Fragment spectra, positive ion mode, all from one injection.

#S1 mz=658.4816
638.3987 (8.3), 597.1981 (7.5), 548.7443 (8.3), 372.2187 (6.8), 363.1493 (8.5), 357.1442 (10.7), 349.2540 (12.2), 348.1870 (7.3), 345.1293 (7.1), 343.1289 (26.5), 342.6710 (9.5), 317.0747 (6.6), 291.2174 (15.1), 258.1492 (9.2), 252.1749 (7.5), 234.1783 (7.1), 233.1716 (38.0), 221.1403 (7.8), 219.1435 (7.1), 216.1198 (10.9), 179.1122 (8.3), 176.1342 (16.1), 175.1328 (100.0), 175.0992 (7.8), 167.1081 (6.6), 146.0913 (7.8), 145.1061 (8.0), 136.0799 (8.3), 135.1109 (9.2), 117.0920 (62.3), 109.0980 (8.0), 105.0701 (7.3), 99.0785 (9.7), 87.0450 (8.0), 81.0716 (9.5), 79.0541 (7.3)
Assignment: Small ions: 146.0913 C5H12N3O2+, 105.0701 C8H9+, 79.0541 C6H7+. Formula: undetermined. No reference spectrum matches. Elutes at 314 s.

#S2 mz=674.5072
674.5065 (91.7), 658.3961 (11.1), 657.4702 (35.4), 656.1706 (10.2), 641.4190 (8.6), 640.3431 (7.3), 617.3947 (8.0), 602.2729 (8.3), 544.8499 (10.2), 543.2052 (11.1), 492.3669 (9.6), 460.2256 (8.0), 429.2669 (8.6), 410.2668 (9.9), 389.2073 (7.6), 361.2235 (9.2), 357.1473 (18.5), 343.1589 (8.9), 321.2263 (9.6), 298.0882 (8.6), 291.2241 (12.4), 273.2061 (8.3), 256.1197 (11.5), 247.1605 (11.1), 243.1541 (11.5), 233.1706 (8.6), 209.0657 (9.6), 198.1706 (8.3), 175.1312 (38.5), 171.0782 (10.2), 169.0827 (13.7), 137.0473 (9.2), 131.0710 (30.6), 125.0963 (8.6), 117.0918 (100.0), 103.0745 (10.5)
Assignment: The ion is C33H72NO12+. A better scan would help confirm this. Elutes at 315 s.

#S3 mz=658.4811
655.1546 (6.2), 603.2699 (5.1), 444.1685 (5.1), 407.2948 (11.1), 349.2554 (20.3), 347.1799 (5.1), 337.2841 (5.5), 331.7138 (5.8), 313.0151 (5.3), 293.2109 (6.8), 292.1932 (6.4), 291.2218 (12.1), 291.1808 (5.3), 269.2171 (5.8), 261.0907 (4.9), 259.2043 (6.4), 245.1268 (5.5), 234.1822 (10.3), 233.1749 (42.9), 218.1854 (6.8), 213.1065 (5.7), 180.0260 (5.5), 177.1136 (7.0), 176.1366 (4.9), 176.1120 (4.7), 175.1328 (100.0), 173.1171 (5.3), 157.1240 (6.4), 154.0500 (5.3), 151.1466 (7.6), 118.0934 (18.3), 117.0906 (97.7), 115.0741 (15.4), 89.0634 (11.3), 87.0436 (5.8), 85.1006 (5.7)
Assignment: Small ions: 154.0500 C7H8NO3+, 87.0436 C4H7O2+, 85.1006 C6H13+. Formula: undetermined. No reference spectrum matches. Elutes at 315 s.

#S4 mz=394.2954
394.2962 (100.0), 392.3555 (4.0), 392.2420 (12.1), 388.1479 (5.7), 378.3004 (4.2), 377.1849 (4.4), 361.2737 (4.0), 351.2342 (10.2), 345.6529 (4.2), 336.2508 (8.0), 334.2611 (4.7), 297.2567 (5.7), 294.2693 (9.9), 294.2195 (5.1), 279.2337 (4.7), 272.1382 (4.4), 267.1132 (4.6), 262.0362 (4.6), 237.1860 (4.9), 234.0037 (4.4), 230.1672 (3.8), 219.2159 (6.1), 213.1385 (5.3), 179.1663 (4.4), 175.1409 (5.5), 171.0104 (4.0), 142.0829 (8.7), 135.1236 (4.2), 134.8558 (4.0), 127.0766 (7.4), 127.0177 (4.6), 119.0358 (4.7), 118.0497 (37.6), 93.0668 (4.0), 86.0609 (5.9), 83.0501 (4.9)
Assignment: Best ion formula, uncertain: C23H40NO4+. Elutes at 317 s.

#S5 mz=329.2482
329.2474 (18.6) "C22H33O2+ (precursor)", 327.2711 (7.8), 327.2025 (6.7), 313.2477 (8.2), 313.1831 (8.0), 312.2428 (10.8), 311.2385 (30.3), 309.2595 (4.6), 290.8826 (6.7), 286.3247 (5.1), 269.1891 (5.1) "C19H25O+ (C3H8O lost)", 269.0228 (4.4), 255.1856 (4.7), 249.2617 (5.2), 247.2011 (4.7), 229.0292 (6.0), 219.0016 (7.8), 215.1486 (10.8), 195.1796 (9.1), 183.1171 (4.2) "C14H15+ (C8H18O2 lost)", 178.1681 (4.9), 177.1617 (12.9), 173.0996 (4.4), 163.1503 (11.9), 161.1355 (5.2), 161.0852 (4.4), 147.0814 (21.2), 136.0767 (6.0), 135.1169 (4.9) "C10H15+ (C12H18O2 lost)", 134.0926 (4.9), 133.0845 (5.4), 133.0625 (4.4), 121.0653 (100.0) "C8H9O+", 109.1045 (10.1), 95.0849 (7.0) "C7H11+", 81.0717 (7.7)
Assignment: Ion C22H33O2+, likely [M+H]+ of C22H32O2; structure open. Elutes at 317 s.
Chance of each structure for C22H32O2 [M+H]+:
CC(CO)C1CCC2C3CCC4=CC(=O)C=CC4(C)C3CCC12C, p=0.14
COCC1C(C)CC2C3CCC4=CC(=O)C=CC4(C)C3CCC12C, p=0.08
CCC1(C)CC(O)C2(C)CCC3c4ccc(OC)cc4CCC3C12, p=0.07
other, p=0.71

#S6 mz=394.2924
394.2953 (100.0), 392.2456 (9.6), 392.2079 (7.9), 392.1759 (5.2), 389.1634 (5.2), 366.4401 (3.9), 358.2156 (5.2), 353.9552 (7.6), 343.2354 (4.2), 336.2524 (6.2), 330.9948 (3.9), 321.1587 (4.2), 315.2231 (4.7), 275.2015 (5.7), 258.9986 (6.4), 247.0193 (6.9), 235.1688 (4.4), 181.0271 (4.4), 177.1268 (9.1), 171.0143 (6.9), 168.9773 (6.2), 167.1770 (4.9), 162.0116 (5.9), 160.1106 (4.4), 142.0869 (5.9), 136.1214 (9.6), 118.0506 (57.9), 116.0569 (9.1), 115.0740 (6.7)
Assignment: Best ion formula, uncertain: C23H40NO4+. A better scan would help confirm this. Elutes at 317 s.

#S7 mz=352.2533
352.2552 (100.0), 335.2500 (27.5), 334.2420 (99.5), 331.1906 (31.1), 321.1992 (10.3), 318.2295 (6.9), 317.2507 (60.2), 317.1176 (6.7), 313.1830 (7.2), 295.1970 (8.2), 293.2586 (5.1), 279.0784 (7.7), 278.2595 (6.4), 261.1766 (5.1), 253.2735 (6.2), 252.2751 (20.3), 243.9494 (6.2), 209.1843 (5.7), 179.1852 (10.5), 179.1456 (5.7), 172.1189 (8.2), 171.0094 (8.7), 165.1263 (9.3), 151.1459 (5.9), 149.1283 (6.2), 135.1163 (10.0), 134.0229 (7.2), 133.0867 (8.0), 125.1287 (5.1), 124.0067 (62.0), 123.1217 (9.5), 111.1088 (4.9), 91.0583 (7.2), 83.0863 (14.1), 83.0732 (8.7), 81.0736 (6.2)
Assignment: Precursor loses H2O to 334.2420. Small ions: 135.1163 C10H15+, 83.0863 C6H11+. Formula: undetermined. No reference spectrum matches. Elutes at 319 s.

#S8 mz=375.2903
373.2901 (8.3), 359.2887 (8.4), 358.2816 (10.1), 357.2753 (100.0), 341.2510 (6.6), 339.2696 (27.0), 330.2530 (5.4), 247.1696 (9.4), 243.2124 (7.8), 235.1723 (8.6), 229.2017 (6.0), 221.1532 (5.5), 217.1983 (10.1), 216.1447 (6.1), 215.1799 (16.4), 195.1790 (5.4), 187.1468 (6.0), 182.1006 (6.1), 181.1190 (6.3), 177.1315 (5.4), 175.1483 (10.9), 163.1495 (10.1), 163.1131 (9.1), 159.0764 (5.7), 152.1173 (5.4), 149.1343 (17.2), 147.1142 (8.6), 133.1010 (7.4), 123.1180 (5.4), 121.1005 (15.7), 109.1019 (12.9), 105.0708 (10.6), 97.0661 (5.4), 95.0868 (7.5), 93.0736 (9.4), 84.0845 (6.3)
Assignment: The ion is C24H39O3+. A better scan would help confirm this. Elutes at 321 s.

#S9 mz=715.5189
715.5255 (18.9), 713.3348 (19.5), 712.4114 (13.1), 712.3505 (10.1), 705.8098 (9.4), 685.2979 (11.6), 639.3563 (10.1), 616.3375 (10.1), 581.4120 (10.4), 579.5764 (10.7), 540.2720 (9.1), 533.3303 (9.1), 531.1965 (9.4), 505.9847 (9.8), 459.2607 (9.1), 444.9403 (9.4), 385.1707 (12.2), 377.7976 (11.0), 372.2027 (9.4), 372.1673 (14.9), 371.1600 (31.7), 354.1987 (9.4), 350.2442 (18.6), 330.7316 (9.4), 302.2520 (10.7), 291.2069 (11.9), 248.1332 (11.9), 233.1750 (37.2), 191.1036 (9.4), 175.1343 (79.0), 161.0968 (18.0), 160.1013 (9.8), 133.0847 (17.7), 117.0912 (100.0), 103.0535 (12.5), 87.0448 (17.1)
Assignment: The ion is C36H75O13+. A better scan would help confirm this. Elutes at 329 s.

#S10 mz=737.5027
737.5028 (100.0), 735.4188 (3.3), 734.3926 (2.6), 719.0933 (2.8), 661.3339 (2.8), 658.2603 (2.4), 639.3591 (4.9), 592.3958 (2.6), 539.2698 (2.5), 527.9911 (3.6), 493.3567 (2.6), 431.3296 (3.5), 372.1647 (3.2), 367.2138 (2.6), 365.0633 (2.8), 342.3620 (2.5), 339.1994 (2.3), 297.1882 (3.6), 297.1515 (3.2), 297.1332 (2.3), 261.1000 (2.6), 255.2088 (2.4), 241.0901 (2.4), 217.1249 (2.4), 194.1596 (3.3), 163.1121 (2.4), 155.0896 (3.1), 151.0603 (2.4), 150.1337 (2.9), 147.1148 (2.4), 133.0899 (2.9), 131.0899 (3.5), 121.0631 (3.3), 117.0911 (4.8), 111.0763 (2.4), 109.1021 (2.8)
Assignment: The ion is C36H74NaO13+. This ion alone may not settle the call. Elutes at 329 s.

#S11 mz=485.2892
468.2835 (4.0), 467.2663 (4.3), 464.3514 (4.0), 442.1891 (4.6), 437.1916 (13.0), 426.1396 (4.6), 425.1840 (4.1), 424.2385 (4.1), 419.1753 (17.1), 415.1340 (3.7), 401.1704 (9.3), 383.1525 (5.4), 358.8130 (3.5), 355.2161 (3.7), 315.2783 (6.4), 314.2804 (14.6), 314.2094 (3.3), 313.2750 (100.0) "C19H37O3+ (C3H9O6P lost)", 312.2987 (4.7), 278.0123 (4.7), 277.0041 (6.7), 258.9918 (6.8), 251.1268 (3.6), 241.9961 (3.5), 240.1748 (4.0), 189.1670 (4.6), 188.1747 (3.3), 183.1025 (4.1), 155.0143 (7.4), 144.0527 (3.3), 124.1180 (3.6), 123.1185 (3.7), 122.9708 (3.3), 109.0993 (3.5), 97.0997 (3.3), 85.1036 (4.1)
Assignment: Probably LPG 16:0, C22H45O9P, as [M+H]+. Elutes at 329 s.

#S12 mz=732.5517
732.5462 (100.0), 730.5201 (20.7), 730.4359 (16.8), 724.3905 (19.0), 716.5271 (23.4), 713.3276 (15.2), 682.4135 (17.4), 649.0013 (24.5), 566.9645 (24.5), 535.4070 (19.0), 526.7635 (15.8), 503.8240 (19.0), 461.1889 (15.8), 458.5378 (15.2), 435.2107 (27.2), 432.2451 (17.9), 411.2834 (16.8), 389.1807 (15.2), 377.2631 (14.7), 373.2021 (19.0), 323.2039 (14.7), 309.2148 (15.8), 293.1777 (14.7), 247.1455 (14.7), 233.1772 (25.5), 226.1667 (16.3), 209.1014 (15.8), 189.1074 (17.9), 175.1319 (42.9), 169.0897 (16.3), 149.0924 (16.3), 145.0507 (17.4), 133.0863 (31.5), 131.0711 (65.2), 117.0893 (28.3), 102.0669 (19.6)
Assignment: Best ion formula, uncertain: C36H78NO13+. A better scan would help confirm this. Elutes at 330 s.

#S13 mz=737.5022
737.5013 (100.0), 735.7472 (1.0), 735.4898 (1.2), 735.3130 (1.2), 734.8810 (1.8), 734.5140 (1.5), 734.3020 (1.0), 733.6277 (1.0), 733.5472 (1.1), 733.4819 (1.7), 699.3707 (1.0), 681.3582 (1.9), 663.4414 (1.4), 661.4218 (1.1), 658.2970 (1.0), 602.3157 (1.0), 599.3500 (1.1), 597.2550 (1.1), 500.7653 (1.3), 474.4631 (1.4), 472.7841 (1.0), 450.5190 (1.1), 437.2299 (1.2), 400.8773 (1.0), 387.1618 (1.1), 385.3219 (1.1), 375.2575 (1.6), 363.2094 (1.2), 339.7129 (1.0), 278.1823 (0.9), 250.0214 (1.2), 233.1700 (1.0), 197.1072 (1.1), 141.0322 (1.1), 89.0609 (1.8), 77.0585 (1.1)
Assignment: The ion is C36H74NaO13+. This ion alone may not settle the call. Elutes at 331 s.

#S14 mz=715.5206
713.5430 (4.8), 713.4206 (6.7), 705.3970 (4.9), 700.1092 (5.8), 624.9904 (5.4), 570.1497 (5.1), 568.3732 (4.8), 477.2289 (6.6), 465.3394 (8.2) "C24H49O8+", 419.1936 (5.1), 407.3119 (9.3), 401.2313 (4.8), 387.7053 (4.6), 377.1883 (6.1), 371.1609 (15.6), 349.2628 (10.3), 326.2677 (5.1), 295.2365 (4.8), 291.2169 (36.0) "C15H31O5+", 263.1357 (5.1), 234.1772 (9.6), 233.1732 (33.7) "C12H25O4+", 221.1353 (4.8), 176.1382 (6.3), 175.1334 (24.6) "C9H19O3+", 161.1271 (5.1), 157.1226 (6.7) "C9H17O2+", 135.1025 (7.2), 133.0884 (7.0), 129.0876 (4.6), 124.0784 (4.6), 118.0978 (11.2), 117.0913 (100.0) "C6H13O2+", 115.0744 (6.6) "C6H11O2+", 101.0999 (5.2), 90.0645 (4.5)
Assignment: [M+H]+ of C36H74O13; best candidate, uncertain: PPG (12), CC(O)COC(C)COC(C)COC(C)COC(C)COC(C)COC(C)COC(C)COC(C)COC(C)COC(C)COC(C)CO. Class: Organooxygen compounds. Elutes at 331 s.
Chance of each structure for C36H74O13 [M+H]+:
PPG (12), CC(O)COC(C)COC(C)COC(C)COC(C)COC(C)COC(C)COC(C)COC(C)COC(C)COC(C)COC(C)CO, p=0.60
other, p=0.40

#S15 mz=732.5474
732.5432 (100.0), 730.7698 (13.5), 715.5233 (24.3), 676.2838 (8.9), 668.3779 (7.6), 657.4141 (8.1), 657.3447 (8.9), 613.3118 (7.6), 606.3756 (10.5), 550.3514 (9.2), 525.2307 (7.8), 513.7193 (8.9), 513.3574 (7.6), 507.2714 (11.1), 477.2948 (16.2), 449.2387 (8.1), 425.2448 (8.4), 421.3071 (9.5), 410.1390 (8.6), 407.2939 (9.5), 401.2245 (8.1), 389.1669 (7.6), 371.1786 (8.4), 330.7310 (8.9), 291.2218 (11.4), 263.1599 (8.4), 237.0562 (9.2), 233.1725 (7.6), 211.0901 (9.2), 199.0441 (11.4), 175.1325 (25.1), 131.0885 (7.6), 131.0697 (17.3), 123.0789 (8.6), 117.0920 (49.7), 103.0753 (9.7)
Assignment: Best ion formula, uncertain: C36H78NO13+. Elutes at 332 s.

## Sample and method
Organism or sample type: Homo sapiens
Acquired on: maXis
Study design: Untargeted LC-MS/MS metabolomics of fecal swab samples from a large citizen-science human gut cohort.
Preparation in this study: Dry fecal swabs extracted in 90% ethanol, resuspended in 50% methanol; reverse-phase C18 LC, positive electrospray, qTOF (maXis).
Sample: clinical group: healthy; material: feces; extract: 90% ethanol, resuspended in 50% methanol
Study: AmericanGut3K dataset
